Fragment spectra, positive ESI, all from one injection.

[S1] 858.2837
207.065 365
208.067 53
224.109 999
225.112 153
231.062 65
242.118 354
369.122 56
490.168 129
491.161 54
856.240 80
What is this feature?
Tentative composition C41H48NO19+. Eluted at 230 s.

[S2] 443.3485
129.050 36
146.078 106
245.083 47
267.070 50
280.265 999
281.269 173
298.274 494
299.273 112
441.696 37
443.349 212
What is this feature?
Tentative formulas, best first: C24H47N2O5+ (score 0.35, explains 40%). Eluted at 231 s.

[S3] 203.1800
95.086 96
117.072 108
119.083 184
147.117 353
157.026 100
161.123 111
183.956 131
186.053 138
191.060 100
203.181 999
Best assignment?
Ion formula C15H23+; adduct and structure open. Eluted at 235 s.

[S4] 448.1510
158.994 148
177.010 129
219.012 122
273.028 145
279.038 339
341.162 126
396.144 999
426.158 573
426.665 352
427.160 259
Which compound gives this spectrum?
No annotation. Eluted at 251 s.

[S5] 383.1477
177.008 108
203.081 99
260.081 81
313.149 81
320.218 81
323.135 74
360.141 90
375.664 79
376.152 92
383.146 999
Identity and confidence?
Tentative composition C20H24NaO6+. Eluted at 254 s.

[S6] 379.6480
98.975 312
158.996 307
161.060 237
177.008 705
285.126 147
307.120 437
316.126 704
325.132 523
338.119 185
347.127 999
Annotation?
No confident match or formula. Eluted at 258 s.

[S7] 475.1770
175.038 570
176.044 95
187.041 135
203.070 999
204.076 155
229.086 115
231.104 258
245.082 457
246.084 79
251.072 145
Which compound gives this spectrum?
No confident match or formula. Eluted at 386 s.

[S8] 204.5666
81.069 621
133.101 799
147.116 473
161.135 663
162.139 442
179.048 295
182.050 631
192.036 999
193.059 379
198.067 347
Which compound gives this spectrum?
Unknown. Eluted at 410 s.

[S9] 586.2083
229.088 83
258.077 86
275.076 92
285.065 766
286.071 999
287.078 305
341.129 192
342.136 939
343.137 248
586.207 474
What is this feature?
C33H32NO9+; most likely C33H31NO9 as [M+H]+. No structure assigned. Eluted at 410 s.

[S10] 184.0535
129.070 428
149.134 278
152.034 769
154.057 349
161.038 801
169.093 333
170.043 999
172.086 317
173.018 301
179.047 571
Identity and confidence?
Not annotated. Eluted at 410 s.

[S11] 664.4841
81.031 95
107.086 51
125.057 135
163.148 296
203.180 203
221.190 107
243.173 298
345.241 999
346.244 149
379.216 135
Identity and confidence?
By mass alone: 163.148 C12H19+, 107.086 C8H11+. Eluted at 483 s.

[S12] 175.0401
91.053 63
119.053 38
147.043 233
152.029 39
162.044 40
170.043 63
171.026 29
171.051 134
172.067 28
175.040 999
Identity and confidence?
Tentative composition C10H7O3+. This scan alone may not settle the call. Eluted at 487 s.

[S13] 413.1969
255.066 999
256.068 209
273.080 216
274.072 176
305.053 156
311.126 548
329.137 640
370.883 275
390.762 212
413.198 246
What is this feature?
Tentative composition C24H29O6+. Eluted at 542 s.

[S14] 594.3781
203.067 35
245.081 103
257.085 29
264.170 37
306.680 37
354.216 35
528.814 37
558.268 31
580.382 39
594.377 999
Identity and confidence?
Unknown. Eluted at 598 s.

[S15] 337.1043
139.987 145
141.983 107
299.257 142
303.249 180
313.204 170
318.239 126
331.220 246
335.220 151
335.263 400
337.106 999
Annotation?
No annotation. Eluted at 606 s.

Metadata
Organism: Citrus sinensis
Mass spectrometer: maXis 4G
Preparation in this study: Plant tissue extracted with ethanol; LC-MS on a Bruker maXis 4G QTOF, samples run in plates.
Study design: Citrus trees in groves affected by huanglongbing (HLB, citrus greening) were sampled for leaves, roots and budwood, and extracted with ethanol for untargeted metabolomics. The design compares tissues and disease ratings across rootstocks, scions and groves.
This injection: genotype: rootstock: Swingle; hlb disease rating: 3; material: Roots; strain: Hamlin
Project: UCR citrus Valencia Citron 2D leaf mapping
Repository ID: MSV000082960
